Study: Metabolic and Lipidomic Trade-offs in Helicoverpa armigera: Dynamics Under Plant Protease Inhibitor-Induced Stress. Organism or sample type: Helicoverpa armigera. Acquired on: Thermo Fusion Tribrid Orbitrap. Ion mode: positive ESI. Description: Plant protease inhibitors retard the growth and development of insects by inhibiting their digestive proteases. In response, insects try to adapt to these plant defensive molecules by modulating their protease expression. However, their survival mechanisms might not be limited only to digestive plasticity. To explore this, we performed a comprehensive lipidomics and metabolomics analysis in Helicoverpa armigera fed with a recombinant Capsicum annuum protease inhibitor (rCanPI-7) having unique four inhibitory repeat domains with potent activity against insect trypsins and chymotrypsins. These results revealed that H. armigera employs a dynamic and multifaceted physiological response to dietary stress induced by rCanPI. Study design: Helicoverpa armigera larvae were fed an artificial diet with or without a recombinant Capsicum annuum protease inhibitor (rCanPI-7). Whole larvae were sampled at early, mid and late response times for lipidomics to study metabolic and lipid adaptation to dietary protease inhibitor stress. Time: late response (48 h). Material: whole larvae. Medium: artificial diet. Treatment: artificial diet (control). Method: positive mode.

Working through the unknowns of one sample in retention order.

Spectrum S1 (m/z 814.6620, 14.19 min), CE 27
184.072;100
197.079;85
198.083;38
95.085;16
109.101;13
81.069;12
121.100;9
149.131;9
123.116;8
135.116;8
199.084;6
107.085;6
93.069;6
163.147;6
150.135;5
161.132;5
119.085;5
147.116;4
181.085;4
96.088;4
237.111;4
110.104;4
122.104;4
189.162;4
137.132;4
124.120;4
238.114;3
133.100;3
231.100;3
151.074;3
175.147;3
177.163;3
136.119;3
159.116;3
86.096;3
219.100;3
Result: Small ions: 163.147 C12H19+, 149.131 C11H17+, 135.116 C10H15+, 123.116 C9H15+, 121.100 C9H13+, 109.101 C8H13+, 107.085 C8H11+, 95.085 C7H11+, 93.069 C7H9+, 81.069 C6H9+.

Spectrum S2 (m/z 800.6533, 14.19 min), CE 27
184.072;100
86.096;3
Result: Likely the lipid PC O-38:2 (C46H90NO7P, [M+H]+).
Peak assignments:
  184.072 C5H15NO4P+

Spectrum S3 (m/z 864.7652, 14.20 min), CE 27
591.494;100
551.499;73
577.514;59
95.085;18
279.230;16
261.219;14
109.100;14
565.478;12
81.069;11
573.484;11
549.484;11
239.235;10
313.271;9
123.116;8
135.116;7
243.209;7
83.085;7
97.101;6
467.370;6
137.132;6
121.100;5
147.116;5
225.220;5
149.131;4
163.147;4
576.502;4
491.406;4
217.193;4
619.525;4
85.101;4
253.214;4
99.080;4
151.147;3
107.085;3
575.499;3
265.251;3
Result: Tentative composition C53H102NO7+.
Peak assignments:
  81.069 C6H9+
  83.085 C6H11+
  95.085 C7H11+
  97.101 C7H13+
  109.100 C8H13+
  121.100 C9H13+
  123.116 C9H15+
  135.116 C10H15+
  137.132 C10H17+
  147.116 C11H15+
  149.131 C11H17+
  163.147 C12H19+
  225.220 C15H29O+
  239.235 C16H31O+
  243.209 C18H27+
  261.219 C18H29O+
  279.230 C18H31O2+
  313.271 C19H37O3+
  467.370 C28H51O5+
  491.406 C31H55O4+
  549.484 C35H65O4+
  551.499 C35H67O4+
  565.478 C35H65O5+
  577.514 C37H69O4+
  591.494 C37H67O5+

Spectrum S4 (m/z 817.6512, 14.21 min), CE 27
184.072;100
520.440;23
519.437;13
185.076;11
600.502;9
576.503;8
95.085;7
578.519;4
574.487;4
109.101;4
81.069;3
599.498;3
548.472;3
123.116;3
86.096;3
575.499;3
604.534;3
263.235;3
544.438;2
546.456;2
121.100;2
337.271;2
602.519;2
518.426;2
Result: Likely the lipid PC 38:1 (C46H90NO8P, [M+H]+). What was isolated is the M+1 isotope of that ion. The spectrum may be mixed.

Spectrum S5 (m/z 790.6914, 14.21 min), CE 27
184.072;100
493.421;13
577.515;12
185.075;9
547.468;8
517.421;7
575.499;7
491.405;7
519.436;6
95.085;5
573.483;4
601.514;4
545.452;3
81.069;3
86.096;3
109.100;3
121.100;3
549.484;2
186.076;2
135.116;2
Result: Likely the lipid SM 40:0;O2 (C45H93N2O6P, [M+H]+). What was isolated is the M+1 isotope of that ion.

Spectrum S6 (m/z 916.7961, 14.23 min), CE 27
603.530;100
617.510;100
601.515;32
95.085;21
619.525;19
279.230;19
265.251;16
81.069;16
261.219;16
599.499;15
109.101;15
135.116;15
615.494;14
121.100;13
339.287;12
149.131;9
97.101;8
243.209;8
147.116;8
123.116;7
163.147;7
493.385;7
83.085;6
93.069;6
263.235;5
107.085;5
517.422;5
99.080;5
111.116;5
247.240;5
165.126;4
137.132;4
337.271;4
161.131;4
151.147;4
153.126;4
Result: Tentative composition C57H106NO7+.
Peak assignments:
  81.069 C6H9+
  83.085 C6H11+
  93.069 C7H9+
  95.085 C7H11+
  97.101 C7H13+
  99.080 C6H11O+
  107.085 C8H11+
  109.101 C8H13+
  111.116 C8H15+
  121.100 C9H13+
  123.116 C9H15+
  135.116 C10H15+
  137.132 C10H17+
  147.116 C11H15+
  149.131 C11H17+
  161.131 C12H17+
  163.147 C12H19+
  165.126 C11H17O+
  243.209 C18H27+
  247.240 C18H31+
  261.219 C18H29O+
  263.235 C18H31O+
  265.251 C18H33O+
  279.230 C18H31O2+
  337.271 C21H37O3+
  339.287 C21H39O3+
  493.385 C30H53O5+
  517.422 C33H57O4+
  599.499 C39H67O4+
  601.515 C39H69O4+
  603.530 C39H71O4+
  615.494 C39H67O5+
  617.510 C39H69O5+
  619.525 C39H71O5+

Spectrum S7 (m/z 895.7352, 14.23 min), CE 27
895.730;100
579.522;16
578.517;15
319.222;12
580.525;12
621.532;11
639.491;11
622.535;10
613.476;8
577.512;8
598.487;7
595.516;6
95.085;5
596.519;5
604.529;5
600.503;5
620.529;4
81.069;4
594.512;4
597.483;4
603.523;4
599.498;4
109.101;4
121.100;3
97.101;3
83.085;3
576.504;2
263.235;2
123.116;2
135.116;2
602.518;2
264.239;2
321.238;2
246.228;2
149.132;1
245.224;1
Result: Composition C55H100NaO7+; not identified further. Likely class: Glycerolipids. This ion alone may not settle the call. The spectrum may be mixed.
Peak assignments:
  81.069 C6H9+
  83.085 C6H11+
  95.085 C7H11+
  97.101 C7H13+
  109.101 C8H13+
  121.100 C9H13+
  123.116 C9H15+
  135.116 C10H15+
  149.132 C11H17+
  639.491 C39H68NaO5+
  895.730 precursor

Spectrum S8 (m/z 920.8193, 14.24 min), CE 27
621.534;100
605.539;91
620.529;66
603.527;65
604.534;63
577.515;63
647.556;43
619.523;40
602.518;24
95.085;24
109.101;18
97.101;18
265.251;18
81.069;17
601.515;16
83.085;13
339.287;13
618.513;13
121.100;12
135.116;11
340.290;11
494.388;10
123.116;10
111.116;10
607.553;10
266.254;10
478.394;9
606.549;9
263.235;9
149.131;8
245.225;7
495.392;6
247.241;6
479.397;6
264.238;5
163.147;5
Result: Tentative composition C57H108NO7+. What was isolated is the M+2 isotope of that ion.

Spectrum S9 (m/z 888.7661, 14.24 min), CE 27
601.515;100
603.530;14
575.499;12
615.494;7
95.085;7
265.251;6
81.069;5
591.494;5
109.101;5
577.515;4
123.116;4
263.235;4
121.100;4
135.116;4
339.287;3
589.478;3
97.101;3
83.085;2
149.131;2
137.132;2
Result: C55H102NO7+; most likely C55H98O7 as [M+NH4]+. No structure assigned. Likely class: Glycerolipids.
Peak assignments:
  81.069 C6H9+
  95.085 C7H11+
  109.101 C8H13+
  265.251 C18H33O+
  575.499 C37H67O4+
  591.494 C37H67O5+
  601.515 C39H69O4+
  603.530 C39H71O4+
  615.494 C39H67O5+

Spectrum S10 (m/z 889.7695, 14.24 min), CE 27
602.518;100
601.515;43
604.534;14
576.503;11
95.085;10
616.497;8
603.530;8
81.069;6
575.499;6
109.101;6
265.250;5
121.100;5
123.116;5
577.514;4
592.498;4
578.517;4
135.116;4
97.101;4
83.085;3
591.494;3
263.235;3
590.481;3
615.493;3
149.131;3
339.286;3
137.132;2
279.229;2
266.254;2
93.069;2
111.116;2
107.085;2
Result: Tentative composition C55H102NO7+.

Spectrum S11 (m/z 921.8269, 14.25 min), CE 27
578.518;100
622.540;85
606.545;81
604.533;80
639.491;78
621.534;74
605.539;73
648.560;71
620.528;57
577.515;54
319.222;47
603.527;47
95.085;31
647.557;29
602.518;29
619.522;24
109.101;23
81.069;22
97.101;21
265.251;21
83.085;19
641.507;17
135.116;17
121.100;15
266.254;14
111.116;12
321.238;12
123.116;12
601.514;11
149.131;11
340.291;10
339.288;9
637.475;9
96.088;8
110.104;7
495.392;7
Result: Tentative composition C56H109N2O7+. This ion alone may not settle the call. The spectrum may be mixed.
Peak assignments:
  81.069 C6H9+
  83.085 C6H11+
  95.085 C7H11+
  97.101 C7H13+
  109.101 C8H13+
  111.116 C8H15+
  121.100 C9H13+
  123.116 C9H15+
  135.116 C10H15+
  149.131 C11H17+
  265.251 C18H33O+
  319.222 C15H31N2O5+
  339.288 C21H39O3+
  601.514 C34H69N2O6+
  605.539 C34H73N2O6+
  606.545 C38H72NO4+
  621.534 C34H73N2O7+
  622.540 C38H72NO5+
  639.491 C36H67N2O7+
  641.507 C36H69N2O7+

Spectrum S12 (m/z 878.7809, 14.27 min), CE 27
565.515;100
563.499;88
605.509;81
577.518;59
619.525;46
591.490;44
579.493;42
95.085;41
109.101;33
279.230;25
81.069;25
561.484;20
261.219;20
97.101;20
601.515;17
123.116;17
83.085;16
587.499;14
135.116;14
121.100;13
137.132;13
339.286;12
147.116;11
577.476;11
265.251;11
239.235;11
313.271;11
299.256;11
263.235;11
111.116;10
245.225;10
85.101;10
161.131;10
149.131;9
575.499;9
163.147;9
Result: C54H104NO7+; most likely C54H100O7 as [M+NH4]+. No structure assigned. Likely class: Glycerolipids.
Peak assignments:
  81.069 C6H9+
  83.085 C6H11+
  85.101 C6H13+
  95.085 C7H11+
  97.101 C7H13+
  109.101 C8H13+
  111.116 C8H15+
  121.100 C9H13+
  123.116 C9H15+
  135.116 C10H15+
  137.132 C10H17+
  147.116 C11H15+
  149.131 C11H17+
  161.131 C12H17+
  163.147 C12H19+
  239.235 C16H31O+
  245.225 C18H29+
  261.219 C18H29O+
  263.235 C18H31O+
  265.251 C18H33O+
  279.230 C18H31O2+
  299.256 C18H35O3+
  313.271 C19H37O3+
  339.286 C21H39O3+
  561.484 C36H65O4+
  563.499 C36H67O4+
  565.515 C36H69O4+
  575.499 C37H67O4+
  577.476 C36H65O5+
  577.518 C37H69O4+
  579.493 C36H67O5+
  591.490 C37H67O5+
  605.509 C38H69O5+
  619.525 C39H71O5+

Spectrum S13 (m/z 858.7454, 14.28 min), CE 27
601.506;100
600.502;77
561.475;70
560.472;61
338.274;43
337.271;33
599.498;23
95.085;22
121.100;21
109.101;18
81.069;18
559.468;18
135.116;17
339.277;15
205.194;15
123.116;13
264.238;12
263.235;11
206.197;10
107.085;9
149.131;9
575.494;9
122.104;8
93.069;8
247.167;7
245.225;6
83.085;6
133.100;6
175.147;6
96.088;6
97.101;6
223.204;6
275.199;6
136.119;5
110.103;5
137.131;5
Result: Tentative composition C54H98NO6+. Likely class: Glycerolipids. What was isolated is the M+2 isotope of that ion.

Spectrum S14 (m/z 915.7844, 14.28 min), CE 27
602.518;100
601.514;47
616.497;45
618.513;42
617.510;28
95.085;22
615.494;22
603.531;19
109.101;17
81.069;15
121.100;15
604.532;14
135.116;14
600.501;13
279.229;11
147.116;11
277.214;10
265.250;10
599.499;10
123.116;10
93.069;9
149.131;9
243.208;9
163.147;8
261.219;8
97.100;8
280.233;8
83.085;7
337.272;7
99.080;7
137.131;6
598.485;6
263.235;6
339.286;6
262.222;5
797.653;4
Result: Tentative composition C57H104NO7+.

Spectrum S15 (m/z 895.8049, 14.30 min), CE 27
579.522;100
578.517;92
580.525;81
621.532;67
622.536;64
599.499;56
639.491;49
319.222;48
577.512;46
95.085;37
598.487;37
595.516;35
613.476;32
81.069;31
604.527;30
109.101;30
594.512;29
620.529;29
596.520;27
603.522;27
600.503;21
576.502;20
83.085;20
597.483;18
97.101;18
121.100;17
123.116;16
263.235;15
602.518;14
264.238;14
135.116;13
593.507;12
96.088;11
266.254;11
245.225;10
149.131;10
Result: Tentative composition C54H107N2O7+. This ion alone may not settle the call.
Peak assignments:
  81.069 C6H9+
  83.085 C6H11+
  95.085 C7H11+
  97.101 C7H13+
  109.101 C8H13+
  121.100 C9H13+
  123.116 C9H15+
  135.116 C10H15+
  149.131 C11H17+
  245.225 C18H29+
  263.235 C18H31O+
  319.222 C15H31N2O5+
  580.525 C36H70NO4+
  596.520 C36H70NO5+
  597.483 C34H65N2O6+
  599.499 C34H67N2O6+
  603.522 C34H71N2O6+
  613.476 C34H65N2O7+
  621.532 C34H73N2O7+
  622.536 C38H72NO5+

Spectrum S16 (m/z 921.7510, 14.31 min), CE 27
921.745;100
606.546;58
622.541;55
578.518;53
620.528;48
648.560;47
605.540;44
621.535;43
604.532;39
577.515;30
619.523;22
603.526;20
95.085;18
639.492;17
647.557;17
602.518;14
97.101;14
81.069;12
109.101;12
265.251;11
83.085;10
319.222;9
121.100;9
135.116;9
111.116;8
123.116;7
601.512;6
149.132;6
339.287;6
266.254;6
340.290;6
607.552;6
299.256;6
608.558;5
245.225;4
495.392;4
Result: Tentative composition C57H102NaO7+. Likely class: Glycerolipids. The spectrum may be mixed.
Peak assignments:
  81.069 C6H9+
  83.085 C6H11+
  95.085 C7H11+
  97.101 C7H13+
  109.101 C8H13+
  111.116 C8H15+
  121.100 C9H13+
  123.116 C9H15+
  135.116 C10H15+
  149.132 C11H17+
  245.225 C18H29+
  265.251 C18H33O+
  299.256 C18H35O3+
  605.540 C37H74NaO4+
  621.535 C37H74NaO5+
  921.745 precursor
